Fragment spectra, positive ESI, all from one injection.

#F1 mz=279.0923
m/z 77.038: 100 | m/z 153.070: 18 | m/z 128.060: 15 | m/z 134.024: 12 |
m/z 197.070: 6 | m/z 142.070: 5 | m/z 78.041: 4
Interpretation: Tentative composition C18H16OP+. Retention 401 s.

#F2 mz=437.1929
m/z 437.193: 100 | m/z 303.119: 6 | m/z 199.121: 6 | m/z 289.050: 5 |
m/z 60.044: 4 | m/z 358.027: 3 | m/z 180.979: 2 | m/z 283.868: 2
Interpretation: Tentative composition C24H30NaO6+. A better scan would help confirm this. Retention 392 s.

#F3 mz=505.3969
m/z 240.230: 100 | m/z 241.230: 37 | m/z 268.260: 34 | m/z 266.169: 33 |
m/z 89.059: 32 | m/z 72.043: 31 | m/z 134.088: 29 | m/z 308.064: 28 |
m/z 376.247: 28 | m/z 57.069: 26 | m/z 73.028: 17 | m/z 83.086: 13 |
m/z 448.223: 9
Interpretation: Small ions: 89.059 C4H9O2+, 83.086 C6H11+, 73.028 C3H5O2+, 57.069 C4H9+. Commonly read as 89.059 (polyethylene glycol unit), though other structures fit. Retention 396 s.

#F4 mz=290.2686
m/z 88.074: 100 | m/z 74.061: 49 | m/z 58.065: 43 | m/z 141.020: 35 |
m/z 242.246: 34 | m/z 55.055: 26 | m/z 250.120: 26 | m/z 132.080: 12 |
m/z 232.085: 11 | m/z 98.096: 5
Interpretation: Tentative composition C16H36NO3+. Retention 400 s.

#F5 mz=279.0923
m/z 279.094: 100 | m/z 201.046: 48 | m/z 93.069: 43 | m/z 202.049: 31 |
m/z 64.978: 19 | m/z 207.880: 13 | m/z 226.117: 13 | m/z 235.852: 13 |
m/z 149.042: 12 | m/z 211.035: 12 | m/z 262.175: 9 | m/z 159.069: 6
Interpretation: Tentatively Triphenylphosphine oxide, O=P(c1ccccc1)(c1ccccc1)c1ccccc1 (C18H15OP, [M+H]+). Retention 401 s.

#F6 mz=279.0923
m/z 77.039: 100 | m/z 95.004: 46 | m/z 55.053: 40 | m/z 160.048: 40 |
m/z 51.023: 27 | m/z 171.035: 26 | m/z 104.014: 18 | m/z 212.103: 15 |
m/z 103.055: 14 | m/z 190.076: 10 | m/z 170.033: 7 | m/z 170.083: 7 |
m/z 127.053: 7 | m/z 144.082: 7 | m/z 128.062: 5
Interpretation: Ion formula C18H16OP+; adduct and structure open. A better scan would help confirm this. Retention 403 s.

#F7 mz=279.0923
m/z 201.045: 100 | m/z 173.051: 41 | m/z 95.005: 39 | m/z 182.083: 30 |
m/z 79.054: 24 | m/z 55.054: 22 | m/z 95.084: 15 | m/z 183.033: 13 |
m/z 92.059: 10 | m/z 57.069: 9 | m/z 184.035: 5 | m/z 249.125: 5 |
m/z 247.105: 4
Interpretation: Tentative composition C18H16OP+. Retention 403 s.

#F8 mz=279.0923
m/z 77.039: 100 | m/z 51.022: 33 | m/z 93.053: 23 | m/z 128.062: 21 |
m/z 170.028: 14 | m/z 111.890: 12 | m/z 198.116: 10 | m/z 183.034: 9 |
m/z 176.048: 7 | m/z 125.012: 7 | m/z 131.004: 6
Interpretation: Tentative composition C18H16OP+. Retention 399 s.

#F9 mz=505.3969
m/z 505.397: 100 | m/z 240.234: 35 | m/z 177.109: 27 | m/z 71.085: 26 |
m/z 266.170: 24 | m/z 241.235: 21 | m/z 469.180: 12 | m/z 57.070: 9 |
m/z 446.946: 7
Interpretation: Small ions: 71.085 C5H11+, 57.070 C4H9+. Retention 396 s.

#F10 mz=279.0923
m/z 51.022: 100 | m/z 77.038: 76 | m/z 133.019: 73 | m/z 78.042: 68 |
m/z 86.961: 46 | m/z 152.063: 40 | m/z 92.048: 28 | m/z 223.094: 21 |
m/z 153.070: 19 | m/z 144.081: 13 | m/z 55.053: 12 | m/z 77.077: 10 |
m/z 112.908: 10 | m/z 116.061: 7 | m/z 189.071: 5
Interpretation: Ion formula C18H16OP+; adduct and structure open. A better scan would help confirm this. Retention 392 s.

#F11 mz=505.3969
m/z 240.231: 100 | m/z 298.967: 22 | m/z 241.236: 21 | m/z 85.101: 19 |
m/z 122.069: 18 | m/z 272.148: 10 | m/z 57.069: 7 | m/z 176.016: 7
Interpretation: Small ions: 85.101 C6H13+, 57.069 C4H9+. Retention 391 s.

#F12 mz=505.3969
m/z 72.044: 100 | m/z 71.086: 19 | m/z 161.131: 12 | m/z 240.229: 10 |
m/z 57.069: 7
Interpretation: Small ions: 72.044 C3H6NO+, 71.086 C5H11+. Retention 396 s.

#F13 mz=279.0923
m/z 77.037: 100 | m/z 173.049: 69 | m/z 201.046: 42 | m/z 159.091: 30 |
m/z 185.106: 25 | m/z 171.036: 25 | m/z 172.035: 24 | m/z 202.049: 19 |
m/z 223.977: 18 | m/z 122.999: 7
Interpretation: Ion formula C18H16OP+; adduct and structure open. Much of the strong signal is not assigned to this ion. Retention 399 s.

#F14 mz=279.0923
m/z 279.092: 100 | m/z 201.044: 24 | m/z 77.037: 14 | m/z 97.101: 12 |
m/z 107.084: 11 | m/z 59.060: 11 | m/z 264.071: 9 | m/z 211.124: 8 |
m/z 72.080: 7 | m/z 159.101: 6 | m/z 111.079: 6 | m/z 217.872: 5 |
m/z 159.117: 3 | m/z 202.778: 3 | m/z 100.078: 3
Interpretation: Tentative composition C18H16OP+. Retention 392 s.

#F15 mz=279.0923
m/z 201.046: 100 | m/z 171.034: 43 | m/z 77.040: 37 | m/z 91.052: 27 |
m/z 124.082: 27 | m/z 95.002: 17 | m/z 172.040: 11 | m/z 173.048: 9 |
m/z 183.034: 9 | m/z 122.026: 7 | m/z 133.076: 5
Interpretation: [M+H]+ of C18H15OP, probably Triphenylphosphine oxide, O=P(c1ccccc1)(c1ccccc1)c1ccccc1. Retention 392 s.

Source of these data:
Organism or sample type: Tunicata
Acquired on: 6545 Q-TOF LC/MS
Preparation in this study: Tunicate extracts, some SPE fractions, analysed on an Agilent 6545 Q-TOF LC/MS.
Material: tunicate
Method: Agilent 6545 Q-TOF LC/MS
Project: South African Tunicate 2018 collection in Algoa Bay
